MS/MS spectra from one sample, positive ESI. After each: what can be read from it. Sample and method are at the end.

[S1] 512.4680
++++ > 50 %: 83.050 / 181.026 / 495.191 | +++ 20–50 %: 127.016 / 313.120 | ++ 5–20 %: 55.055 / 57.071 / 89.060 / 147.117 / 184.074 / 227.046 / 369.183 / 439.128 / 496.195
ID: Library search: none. No formula scored well. Low-mass fragments fit 89.060 C4H9O2+, 57.071 C4H9+, 55.055 C4H7+. Elutes at 6.3 min.

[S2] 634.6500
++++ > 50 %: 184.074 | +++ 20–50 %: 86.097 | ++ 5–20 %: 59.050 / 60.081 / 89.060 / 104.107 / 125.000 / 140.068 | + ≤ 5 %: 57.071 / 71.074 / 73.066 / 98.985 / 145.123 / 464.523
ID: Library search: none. No formula scored well. Low-mass fragments fit 104.107 C5H14NO+, 89.060 C4H9O2+, 86.097 C5H12N+, 60.081 C3H10N+, 59.050 C3H7O+. Commonly read as 89.060 (polyethylene glycol unit), though other structures fit. Elutes at 6.3 min.

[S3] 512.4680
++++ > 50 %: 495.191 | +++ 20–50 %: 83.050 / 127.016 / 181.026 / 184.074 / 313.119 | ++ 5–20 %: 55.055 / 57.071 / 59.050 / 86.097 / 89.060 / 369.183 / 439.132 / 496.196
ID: Ion formula probably C31H62NO4+. The call may need more than this one scan. Much of the strong signal is not assigned to this ion. Elutes at 6.3 min.

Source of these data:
Organism or sample type: Papio
Acquired on: Q Exactive
Preparation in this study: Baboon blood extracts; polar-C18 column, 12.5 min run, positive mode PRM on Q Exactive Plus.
Material: blood
Method: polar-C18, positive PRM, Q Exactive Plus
Dataset: Massive UTEP BB Pos PRM 04192019
